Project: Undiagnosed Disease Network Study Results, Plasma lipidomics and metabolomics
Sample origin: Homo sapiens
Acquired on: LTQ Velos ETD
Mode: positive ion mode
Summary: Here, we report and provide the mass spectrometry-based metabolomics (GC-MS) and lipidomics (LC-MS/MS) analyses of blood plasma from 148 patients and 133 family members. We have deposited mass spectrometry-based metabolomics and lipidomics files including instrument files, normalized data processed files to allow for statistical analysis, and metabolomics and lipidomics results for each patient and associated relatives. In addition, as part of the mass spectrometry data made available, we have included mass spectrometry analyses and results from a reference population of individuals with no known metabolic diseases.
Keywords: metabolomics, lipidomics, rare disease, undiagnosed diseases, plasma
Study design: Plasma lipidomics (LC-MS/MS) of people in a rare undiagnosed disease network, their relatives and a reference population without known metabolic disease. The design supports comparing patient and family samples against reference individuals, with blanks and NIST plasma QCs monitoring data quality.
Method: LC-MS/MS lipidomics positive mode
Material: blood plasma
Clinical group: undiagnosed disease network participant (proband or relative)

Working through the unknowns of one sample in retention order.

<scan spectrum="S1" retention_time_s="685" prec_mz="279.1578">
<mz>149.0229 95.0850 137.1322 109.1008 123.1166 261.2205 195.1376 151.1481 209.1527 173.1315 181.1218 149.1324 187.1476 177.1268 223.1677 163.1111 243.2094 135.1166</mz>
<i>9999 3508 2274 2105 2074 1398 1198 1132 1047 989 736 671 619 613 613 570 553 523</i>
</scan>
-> C16H23O4+; most likely C16H22O4 as [M+H]+. No structure assigned. Estimated probability 0.98.
Possible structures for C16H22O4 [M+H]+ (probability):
  Dibutyl phthalate, CCCCOC(=O)c1ccccc1C(=O)OCCCC 0.30
  Diisobutyl phthalate, CC(C)COC(=O)c1ccccc1C(=O)OCC(C)C 0.10
  MEHP, CCCCC(CC)COC(=O)c1ccccc1C(=O)O 0.04
  other 0.56
Peak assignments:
  95.0850: C7H11+ loss of C9H12O4
  109.1008: C8H13+ loss of C8H10O4
  123.1166: C9H15+ loss of C7H8O4
  135.1166: C10H15+ loss of C6H8O4
  137.1322: C10H17+ loss of C6H6O4
  149.0229: C8H5O3+ loss of C8H18O
  149.1324: C11H17+ loss of C5H6O4
  151.1481: C11H19+ loss of C5H4O4
  163.1111: C11H15O+ loss of C5H8O3
  173.1315: C13H17+ loss of C3H6O4
  177.1268: C12H17O+ loss of C4H6O3
  181.1218: C11H17O2+ loss of C5H6O2
  187.1476: C14H19+ loss of C2H4O4
  195.1376: C12H19O2+ loss of C4H4O2
  209.1527: C13H21O2+ loss of C3H2O2
  223.1677: C14H23O2+ loss of C2O2

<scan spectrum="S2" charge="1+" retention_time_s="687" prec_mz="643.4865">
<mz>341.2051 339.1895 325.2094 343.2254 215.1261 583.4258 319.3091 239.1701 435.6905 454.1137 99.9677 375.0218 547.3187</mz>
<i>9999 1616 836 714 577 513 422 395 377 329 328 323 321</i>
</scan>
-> Ion formula probably C35H67N2O8+. Another ion of the same compound would help confirm this. Estimated probability 0.51.
Peak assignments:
  215.1261: C11H19O4+
  319.3091: C21H39N2+
  339.1895: C17H27N2O5+
  341.2051: C17H29N2O5+
  343.2254: C22H31O3+

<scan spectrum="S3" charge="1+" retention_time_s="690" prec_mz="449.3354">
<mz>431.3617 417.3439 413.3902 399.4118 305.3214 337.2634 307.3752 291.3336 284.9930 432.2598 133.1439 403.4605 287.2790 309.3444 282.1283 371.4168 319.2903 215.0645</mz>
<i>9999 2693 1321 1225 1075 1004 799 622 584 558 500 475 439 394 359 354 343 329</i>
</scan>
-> Ion formula probably C26H45N2O4+. This scan alone may not settle the call. Much of the strong signal is not assigned to this ion.

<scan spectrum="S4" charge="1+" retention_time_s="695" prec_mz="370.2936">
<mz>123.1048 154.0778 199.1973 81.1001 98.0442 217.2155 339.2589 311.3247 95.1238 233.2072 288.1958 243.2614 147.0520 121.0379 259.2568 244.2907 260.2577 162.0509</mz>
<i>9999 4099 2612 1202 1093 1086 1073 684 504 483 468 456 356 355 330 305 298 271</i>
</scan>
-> Ion formula probably C21H40NO4+. This scan alone may not settle the call. Estimated probability 0.74.
Peak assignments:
  154.0778: C12H10+•
  217.2155: C13H29O2+ loss of C8H11NO2

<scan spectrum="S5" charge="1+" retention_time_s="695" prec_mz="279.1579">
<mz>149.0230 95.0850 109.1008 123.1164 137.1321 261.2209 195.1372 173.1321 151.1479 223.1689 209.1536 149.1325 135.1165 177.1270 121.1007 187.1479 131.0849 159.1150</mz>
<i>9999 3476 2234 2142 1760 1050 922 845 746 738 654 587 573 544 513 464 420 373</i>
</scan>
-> The ion is C16H23O4+. This scan alone may not settle the call. Estimated probability 0.97.
Possible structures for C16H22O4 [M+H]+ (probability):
  Dibutyl phthalate, CCCCOC(=O)c1ccccc1C(=O)OCCCC 0.16
  other 0.84
Peak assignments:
  95.0850: C7H11+ loss of C9H12O4
  109.1008: C8H13+ loss of C8H10O4
  121.1007: C9H13+ loss of C7H10O4
  123.1164: C9H15+ loss of C7H8O4
  131.0849: C10H11+ loss of C6H12O4
  135.1165: C10H15+ loss of C6H8O4
  137.1321: C10H17+ loss of C6H6O4
  149.0230: C8H5O3+ loss of C8H18O
  149.1325: C11H17+ loss of C5H6O4
  151.1479: C11H19+ loss of C5H4O4
  173.1321: C13H17+ loss of C3H6O4
  177.1270: C12H17O+ loss of C4H6O3
  187.1479: C14H19+ loss of C2H4O4
  195.1372: C12H19O2+ loss of C4H4O2
  209.1536: C13H21O2+ loss of C3H2O2
  223.1689: C14H23O2+ loss of C2O2

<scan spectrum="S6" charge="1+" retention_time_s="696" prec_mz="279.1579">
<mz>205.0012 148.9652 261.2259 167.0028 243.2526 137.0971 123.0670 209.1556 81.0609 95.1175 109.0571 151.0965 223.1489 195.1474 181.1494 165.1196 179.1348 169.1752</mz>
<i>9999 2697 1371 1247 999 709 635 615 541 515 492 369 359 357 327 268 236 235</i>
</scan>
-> The ion is C16H23O4+. This scan alone may not settle the call. Much of the strong signal is not assigned to this ion.

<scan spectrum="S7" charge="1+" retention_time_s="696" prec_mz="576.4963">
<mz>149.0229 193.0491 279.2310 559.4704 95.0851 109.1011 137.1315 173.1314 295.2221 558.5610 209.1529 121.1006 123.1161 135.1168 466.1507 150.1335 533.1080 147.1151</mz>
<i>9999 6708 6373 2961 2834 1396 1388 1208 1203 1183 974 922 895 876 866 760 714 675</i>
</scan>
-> Ion formula probably C36H66NO4+. Estimated probability 0.75.
Possible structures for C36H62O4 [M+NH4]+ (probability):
  FAHFA 18:2/18:2, CCCCCC=CCC=CCCCCCCCC(=O)OC(C=CCC=CCCCCC)CCCCCCC(=O)O 0.06
  CCCCCC=CCC=CCCCCCCCC(=O)OC(CC=CCC=CCCCCCCCC(=O)O)CCC 0.04
  other 0.90
Peak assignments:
  95.0851: C7H11+
  109.1011: C8H13+
  121.1006: C9H13+
  123.1161: C9H15+
  135.1168: C10H15+
  137.1315: C10H17+
  149.0229: C8H5O3+
  173.1314: C13H17+
  193.0491: C10H9O4+
  209.1529: C13H21O2+
  279.2310: C18H31O2+
  559.4704: C36H63O4+ loss of NH3

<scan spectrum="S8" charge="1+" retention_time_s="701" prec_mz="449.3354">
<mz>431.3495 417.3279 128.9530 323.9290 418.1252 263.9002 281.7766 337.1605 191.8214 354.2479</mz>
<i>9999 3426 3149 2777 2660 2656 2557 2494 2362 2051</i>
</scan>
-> Ion formula probably C26H45N2O4+. This scan alone may not settle the call.

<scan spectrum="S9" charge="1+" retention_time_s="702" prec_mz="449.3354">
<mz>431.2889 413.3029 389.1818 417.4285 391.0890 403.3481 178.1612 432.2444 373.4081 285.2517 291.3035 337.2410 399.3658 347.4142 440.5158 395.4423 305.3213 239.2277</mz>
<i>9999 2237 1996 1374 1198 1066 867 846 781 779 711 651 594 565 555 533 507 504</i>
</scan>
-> The ion is C26H45N2O4+. This scan alone may not settle the call. Much of the strong signal is not assigned to this ion.

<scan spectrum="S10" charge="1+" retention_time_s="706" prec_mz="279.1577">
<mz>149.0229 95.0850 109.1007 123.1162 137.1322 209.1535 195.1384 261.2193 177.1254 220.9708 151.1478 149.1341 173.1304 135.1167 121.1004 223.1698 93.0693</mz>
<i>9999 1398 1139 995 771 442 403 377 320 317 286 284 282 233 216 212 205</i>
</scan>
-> C16H23O4+; most likely C16H22O4 as [M+H]+. No structure assigned. Estimated probability 0.95.
Possible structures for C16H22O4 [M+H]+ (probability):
  Dibutyl phthalate, CCCCOC(=O)c1ccccc1C(=O)OCCCC 0.30
  Diisobutyl phthalate, CC(C)COC(=O)c1ccccc1C(=O)OCC(C)C 0.07
  MEHP, CCCCC(CC)COC(=O)c1ccccc1C(=O)O 0.05
  other 0.58
Peak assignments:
  95.0850: C7H11+ loss of C9H12O4
  109.1007: C8H13+ loss of C8H10O4
  123.1162: C9H15+ loss of C7H8O4
  137.1322: C10H17+ loss of C6H6O4
  149.0229: C8H5O3+ loss of C8H18O
  209.1535: C13H21O2+ loss of C3H2O2

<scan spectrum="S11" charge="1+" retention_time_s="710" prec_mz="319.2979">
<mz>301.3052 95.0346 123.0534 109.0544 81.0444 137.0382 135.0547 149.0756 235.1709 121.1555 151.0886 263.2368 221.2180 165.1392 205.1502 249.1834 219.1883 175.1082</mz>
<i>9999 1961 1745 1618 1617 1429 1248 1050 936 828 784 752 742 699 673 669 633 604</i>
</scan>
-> The ion is C22H39O+. This scan alone may not settle the call. Much of the strong signal is not assigned to this ion.

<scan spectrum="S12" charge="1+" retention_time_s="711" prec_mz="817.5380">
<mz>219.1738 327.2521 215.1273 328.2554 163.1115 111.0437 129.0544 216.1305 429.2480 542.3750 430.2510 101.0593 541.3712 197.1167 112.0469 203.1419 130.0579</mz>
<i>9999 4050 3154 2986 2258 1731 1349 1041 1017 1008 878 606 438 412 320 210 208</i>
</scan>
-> Small ions: 163.1115 C11H15O+, 129.0544 C6H9O3+, 111.0437 C6H7O2+, 101.0593 C5H9O2+. No confident formula. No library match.

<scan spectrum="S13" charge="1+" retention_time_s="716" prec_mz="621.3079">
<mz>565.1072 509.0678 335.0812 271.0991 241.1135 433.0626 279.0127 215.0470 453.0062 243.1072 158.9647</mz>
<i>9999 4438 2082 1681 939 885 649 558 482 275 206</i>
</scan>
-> The ion is C33H51O7P2+. This scan alone may not settle the call. Much of the strong signal is not assigned to this ion.

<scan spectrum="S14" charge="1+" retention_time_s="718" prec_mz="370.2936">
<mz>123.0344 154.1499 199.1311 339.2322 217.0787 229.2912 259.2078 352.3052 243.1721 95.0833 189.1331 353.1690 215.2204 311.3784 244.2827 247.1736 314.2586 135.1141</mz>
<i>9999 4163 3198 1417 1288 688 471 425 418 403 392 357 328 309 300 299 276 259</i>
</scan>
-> Ion formula probably C21H40NO4+. This scan alone may not settle the call. Much of the strong signal is not assigned to this ion.

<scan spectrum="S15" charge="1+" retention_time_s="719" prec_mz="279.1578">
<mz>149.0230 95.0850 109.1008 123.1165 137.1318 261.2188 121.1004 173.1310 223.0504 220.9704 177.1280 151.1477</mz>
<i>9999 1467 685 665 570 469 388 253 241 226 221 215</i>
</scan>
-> Tentatively Dibutyl phthalate, CCCCOC(=O)c1ccccc1C(=O)OCCCC or a related isomer (C16H22O4, [M+H]+). Estimated probability 0.50.
Possible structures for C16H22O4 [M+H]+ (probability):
  Dibutyl phthalate, CCCCOC(=O)c1ccccc1C(=O)OCCCC 0.50
  Diisobutyl phthalate, CC(C)COC(=O)c1ccccc1C(=O)OCC(C)C 0.07
  MEHP, CCCCC(CC)COC(=O)c1ccccc1C(=O)O 0.05
  other 0.38
Peak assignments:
  95.0850: C7H11+ loss of C9H12O4
  109.1008: C8H13+ loss of C8H10O4
  123.1165: C9H15+ loss of C7H8O4
  137.1318: C10H17+ loss of C6H6O4
  149.0230: C8H5O3+ loss of C8H18O
